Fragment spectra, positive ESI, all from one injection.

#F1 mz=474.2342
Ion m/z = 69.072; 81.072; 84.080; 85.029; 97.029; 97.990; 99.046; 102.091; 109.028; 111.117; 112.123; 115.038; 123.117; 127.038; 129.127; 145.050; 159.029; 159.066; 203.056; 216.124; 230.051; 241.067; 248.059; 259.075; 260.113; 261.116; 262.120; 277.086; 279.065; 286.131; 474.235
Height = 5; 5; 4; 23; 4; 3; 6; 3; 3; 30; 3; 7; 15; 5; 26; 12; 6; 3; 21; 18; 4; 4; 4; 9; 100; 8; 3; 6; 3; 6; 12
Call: By mass alone: 159.029 C6H7O5+, 129.127 C8H17O+, 123.117 C9H15+, 111.117 C8H15+, 85.029 C4H5O2+. RT = 187 s

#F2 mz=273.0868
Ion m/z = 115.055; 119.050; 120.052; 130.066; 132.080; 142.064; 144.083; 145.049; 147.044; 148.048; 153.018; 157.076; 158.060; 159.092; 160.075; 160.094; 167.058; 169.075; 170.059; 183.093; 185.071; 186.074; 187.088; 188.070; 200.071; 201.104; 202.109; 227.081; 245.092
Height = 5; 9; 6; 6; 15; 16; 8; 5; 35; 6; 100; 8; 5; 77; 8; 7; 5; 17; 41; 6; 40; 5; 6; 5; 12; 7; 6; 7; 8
annotation = C9H7+ loss of C5H6N2O4; C8H7O+ loss of C6H6N2O3; -; C9H8N+ loss of C5H5NO4; -; -; -; C6H9O4+ loss of C8H4N2; C9H7O2+ loss of C5H6N2O2; -; C7H5O4+ loss of C7H8N2; C10H9N2+ loss of C4H4O4; C10H8NO+ loss of C4H5NO3; C10H11N2+ loss of C4H2O4; -; -; -; -; -; -; C11H9N2O+ loss of C3H4O3; -; -; C11H10NO2+ loss of C3H3NO2; C12H10NO2+ loss of C2H3NO2; -; -; -; C13H13N2O3+ loss of CO
Call: Tentatively Malonyltryptophan, O=C(O)CC(=O)NC(Cc1c[nH]c2ccccc12)C(=O)O or a related isomer (C14H14N2O5, [M+H-H2O]+). Another ion of the same compound would help confirm this. Estimated probability 0.53. RT = 188 s

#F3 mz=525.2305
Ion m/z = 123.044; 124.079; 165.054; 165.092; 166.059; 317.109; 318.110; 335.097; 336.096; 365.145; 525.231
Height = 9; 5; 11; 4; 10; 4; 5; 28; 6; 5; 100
annotation = C7H7O2+; -; C9H9O3+; C10H13O2+; -; C10H21O11+; -; -; -; C15H25O10+ loss of C9H13NaO; C24H38NaO11+ (precursor)
Call: Ion C24H38NaO11+, likely [M+Na]+ of C24H38O11; structure open. A better scan would help confirm this. Estimated probability 0.91. RT = 198 s.
Ranked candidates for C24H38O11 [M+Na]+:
CC1=C(C=CC(C)OC2OC(COC3OCC(O)C(O)C3O)C(O)C(O)C2O)C(C)(C)CC(=O)C1: 0.14
CC(=O)C=CC1=C(C)CC(OC2OC(COC3OCC(O)(CO)C3O)C(O)C(O)C2O)CC1(C)C: 0.04
CC(=O)C=CC1=C(C)C(OC2OC(COC3OC(CO)C(O)C3O)C(O)C(O)C2O)CCC1(C)C: 0.04
none of these: 0.78

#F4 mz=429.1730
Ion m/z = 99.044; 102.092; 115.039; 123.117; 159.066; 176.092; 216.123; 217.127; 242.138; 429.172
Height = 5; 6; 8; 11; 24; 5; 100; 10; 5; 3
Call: Ion formula C18H30NaO10+; adduct and structure open. A better scan would help confirm this. Much of the strong signal is not assigned to this ion. RT = 203 s

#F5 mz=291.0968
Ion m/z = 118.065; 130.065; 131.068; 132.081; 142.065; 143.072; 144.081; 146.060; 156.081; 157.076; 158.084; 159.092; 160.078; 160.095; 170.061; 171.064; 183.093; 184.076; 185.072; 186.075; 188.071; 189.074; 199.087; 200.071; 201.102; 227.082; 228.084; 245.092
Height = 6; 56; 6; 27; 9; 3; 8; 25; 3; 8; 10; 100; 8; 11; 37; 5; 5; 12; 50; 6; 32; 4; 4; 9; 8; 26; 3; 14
annotation = C8H8N+ loss of C6H7NO5; C9H8N+ loss of C5H7NO5; -; C9H10N+ loss of C5H5NO5; C10H8N+ loss of C4H7NO5; -; C10H10N+ loss of C4H5NO5; C9H8NO+ loss of C5H7NO4; -; C10H9N2+ loss of C4H6O5; -; C10H11N2+ loss of C4H4O5; -; -; C11H8NO+ loss of C3H7NO4; -; C12H11N2+ loss of C2H4O5; C12H10NO+ loss of C2H5NO4; C11H9N2O+ loss of C3H6O4; -; C11H10NO2+ loss of C3H5NO3; -; -; C12H10NO2+ loss of C2H5NO3; C12H13N2O+ loss of C2H2O4; C13H11N2O2+ loss of CH2O2 + H2O; -; C13H13N2O3+ loss of CH2O2
Call: [M+H]+ of C14H14N2O5; best candidate, uncertain: Malonyltryptophan, O=C(O)CC(=O)NC(Cc1c[nH]c2ccccc12)C(=O)O. Class: Carboxylic acids and derivatives. Estimated probability 0.67. RT = 187 s.
Ranked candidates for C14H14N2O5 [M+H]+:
Malonyltryptophan, O=C(O)CC(=O)NC(Cc1c[nH]c2ccccc12)C(=O)O: 0.67
none of these: 0.33

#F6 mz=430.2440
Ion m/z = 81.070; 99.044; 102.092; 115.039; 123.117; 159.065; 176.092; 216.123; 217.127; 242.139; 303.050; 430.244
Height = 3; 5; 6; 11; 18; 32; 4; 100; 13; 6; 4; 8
annotation = -; C5H7O2+; C5H12NO+; C5H7O3+ from *C(=O)CCC(=O)OC; C9H15+; C7H11O4+ from *CCOC(=O)CCC(=O)OC; -; C10H18NO4+; -; C12H20NO4+ loss of C9H16O4; -; C21H36NO8+ (precursor)
Call: Likely COC(=O)CCC(=O)OCCN1C(C)(C)CC(OC(=O)CCC(=O)OC)CC1(C)C (C21H35NO8, [M+H]+). Estimated probability 0.78. RT = 204 s.
Ranked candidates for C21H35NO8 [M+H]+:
COC(=O)CCC(=O)OCCN1C(C)(C)CC(OC(=O)CCC(=O)OC)CC1(C)C: 0.78
none of these: 0.22

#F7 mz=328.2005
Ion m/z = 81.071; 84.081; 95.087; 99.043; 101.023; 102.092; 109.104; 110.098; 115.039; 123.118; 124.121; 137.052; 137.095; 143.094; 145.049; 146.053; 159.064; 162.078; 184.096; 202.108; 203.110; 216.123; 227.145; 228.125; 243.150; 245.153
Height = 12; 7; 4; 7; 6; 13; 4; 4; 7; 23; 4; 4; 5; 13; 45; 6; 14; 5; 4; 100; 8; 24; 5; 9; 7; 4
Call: By mass alone: 123.118 C9H15+, 115.039 C5H7O3+, 101.023 C4H5O3+, 84.081 C5H10N+. RT = 195 s

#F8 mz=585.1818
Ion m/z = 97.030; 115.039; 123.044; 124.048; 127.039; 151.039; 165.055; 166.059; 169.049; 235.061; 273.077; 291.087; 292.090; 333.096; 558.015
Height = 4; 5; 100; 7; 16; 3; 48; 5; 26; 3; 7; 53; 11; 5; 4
annotation = C5H5O2+; C5H7O3+; C7H7O2+; -; C6H7O3+; -; C9H9O3+; -; C8H9O4+; -; C15H13O5+; C15H15O6+; -; C17H17O7+; -
Call: Tentatively 3-hydroxyphloretin 2'-O-xylosylglucoside, O=C(CCc1ccc(O)c(O)c1)c1c(O)cc(O)cc1OC1OC(COC2OCC(O)C(O)C2O)C(O)C(O)C1O or a related isomer (C26H32O15, [M+H]+). Class: Flavonoids. Estimated probability 0.52. RT = 194 s

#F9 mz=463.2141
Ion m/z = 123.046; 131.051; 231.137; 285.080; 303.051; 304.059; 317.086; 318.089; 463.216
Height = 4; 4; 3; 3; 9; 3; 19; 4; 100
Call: Ion formula probably C19H36NaO11+. A better scan would help confirm this. RT = 195 s

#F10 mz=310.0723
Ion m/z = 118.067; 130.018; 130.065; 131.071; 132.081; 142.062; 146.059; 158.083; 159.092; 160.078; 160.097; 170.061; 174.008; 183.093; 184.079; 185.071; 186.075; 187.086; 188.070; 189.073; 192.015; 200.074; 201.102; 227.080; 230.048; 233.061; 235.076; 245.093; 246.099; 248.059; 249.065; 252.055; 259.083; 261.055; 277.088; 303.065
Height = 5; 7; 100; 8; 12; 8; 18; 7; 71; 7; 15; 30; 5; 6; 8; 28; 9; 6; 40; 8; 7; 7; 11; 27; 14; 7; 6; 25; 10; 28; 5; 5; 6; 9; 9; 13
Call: Probably not a sample metabolite as such: calcium adduct ion, CaC11H16N3O5+. Estimated probability 0.52. RT = 188 s

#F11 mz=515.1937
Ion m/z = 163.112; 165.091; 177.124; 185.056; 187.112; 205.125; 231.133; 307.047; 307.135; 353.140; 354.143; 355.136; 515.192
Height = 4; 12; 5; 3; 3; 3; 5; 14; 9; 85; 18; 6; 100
annotation = C11H15O+; C10H13O2+; -; -; C13H15O+; -; -; C9H16NaO8S+; C15H24NaO3S+; C16H26NaO5S+ loss of C6H10O5; -; -; C22H36NaO10S+ (precursor)
Call: Ion formula probably C22H36NaO10S+. Estimated probability 0.64. RT = 199 s

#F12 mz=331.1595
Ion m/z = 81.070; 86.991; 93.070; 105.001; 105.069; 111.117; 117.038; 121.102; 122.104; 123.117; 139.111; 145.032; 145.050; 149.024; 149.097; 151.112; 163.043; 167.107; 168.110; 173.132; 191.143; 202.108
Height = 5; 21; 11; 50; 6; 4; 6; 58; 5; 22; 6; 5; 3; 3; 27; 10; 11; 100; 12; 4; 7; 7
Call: By mass alone: 151.112 C10H15O+, 149.097 C10H13O+, 123.117 C9H15+, 121.102 C9H13+, 93.070 C7H9+, 81.070 C6H9+. RT = 199 s

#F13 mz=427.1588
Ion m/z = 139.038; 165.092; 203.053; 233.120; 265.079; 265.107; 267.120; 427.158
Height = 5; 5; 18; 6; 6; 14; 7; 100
annotation = C7H7O3+; C10H13O2+; C6H12NaO6+; -; -; C14H17O5+ loss of C4H11NaO5; C12H20NaO5+ loss of C6H8O5; C18H28NaO10+ (precursor)
Call: Ion C18H28NaO10+, likely [M+Na]+ of C18H28O10; structure open. A better scan would help confirm this. Estimated probability 0.89. RT = 193 s

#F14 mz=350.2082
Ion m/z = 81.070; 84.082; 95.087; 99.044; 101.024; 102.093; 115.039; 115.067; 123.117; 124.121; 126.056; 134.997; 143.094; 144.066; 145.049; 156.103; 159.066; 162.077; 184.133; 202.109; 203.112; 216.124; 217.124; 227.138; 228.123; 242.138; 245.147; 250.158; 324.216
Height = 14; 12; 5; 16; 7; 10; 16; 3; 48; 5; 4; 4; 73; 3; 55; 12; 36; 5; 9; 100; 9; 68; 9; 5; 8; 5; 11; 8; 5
annotation = C6H9+; -; C7H11+; C5H7O2+; C4H5O3+; -; C5H7O3+; -; C9H15+; -; -; -; -; -; C6H9O4+; -; C7H11O4+ loss of C11H17N3; C6H12NO4+ loss of C12H16N2; C10H18NO2+ loss of C8H10N2O2; -; -; C10H18NO4+ loss of C8H10N2; -; -; C11H18NO4+ loss of C7H10N2; C12H20NO4+ loss of C6H8N2; -; -; -
Call: Ion C18H28N3O4+, likely [M+H]+ of C18H27N3O4; structure open. A better scan would help confirm this. Estimated probability 0.76. RT = 189 s

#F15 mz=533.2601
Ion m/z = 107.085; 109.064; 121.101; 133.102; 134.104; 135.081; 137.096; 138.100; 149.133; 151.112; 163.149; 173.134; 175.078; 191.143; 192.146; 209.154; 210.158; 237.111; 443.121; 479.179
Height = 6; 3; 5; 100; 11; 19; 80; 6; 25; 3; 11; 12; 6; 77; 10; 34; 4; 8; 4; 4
annotation = C8H11+; -; C9H13+; C10H13+; -; C9H11O+; C9H13O+; -; C11H17+; -; C12H19+; C13H17+; -; C13H19O+; -; C13H21O2+; -; -; -; -
Call: Tentatively CC1=CC(=O)CC(C)(C)C1C=CC(C)OC1OC(CO)C(O)C(O)C1OC1OC(CO)C(O)C(O)C1O or a related isomer (C25H40O12, [M+H]+). Estimated probability 0.51. RT = 193 s.
Ranked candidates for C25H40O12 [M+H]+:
CC1=CC(=O)CC(C)(C)C1C=CC(C)OC1OC(CO)C(O)C(O)C1OC1OC(CO)C(O)C(O)C1O: 0.12
CC1=CC(=O)CC(C)(C)C1C=CC(C)OC1OC(COC2OC(CO)C(O)C(O)C2O)C(O)C(O)C1O: 0.11
none of these: 0.77

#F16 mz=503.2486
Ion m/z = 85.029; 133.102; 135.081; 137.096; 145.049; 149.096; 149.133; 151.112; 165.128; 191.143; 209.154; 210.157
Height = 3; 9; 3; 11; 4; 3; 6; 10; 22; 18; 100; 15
annotation = -; C10H13+; -; C9H13O+; C6H9O4+; -; C11H17+; C10H15O+; C11H17O+; C13H19O+; C13H21O2+; -
Call: Tentatively CC1=C(C=CC(C)OC2OC(COC3OCC(O)C(O)C3O)C(O)C(O)C2O)C(C)(C)CC(=O)C1 or a related isomer (C24H38O11, [M+H]+). Estimated probability 0.51. RT = 205 s.
Ranked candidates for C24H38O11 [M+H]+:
CC1=C(C=CC(C)OC2OC(COC3OCC(O)C(O)C3O)C(O)C(O)C2O)C(C)(C)CC(=O)C1: 0.25
CC1=CC(=O)CC(C)(C)C1C=CC(C)OC1OC(COC2OC(CO)C(O)C2O)C(O)C(O)C1O: 0.07
CC1=C(C=CC(C)OC2OC(CO)C(O)C(O)C2OC2OCC(O)(CO)C2O)C(C)(C)CC(=O)C1: 0.05
3-Oxo-alpha-ionol 9-[apiosyl-(1->6)-glucoside], CC1=CC(=O)CC(C)(C)C1C=CC(C)OC1OC(COC2OCC(O)(CO)C2O)C(O)C(O)C1O: 0.03
none of these: 0.60

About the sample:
Organism or sample type: Malus domestica
Instrument: maXis
Preparation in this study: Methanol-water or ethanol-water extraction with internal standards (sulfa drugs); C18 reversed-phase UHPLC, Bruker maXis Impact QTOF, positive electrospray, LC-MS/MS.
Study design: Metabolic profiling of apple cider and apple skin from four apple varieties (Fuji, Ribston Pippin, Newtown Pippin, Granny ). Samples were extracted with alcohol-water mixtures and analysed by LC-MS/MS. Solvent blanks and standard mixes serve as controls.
Sample: material: apple cider; strain: Newtown Pippin
Tags: apple cider
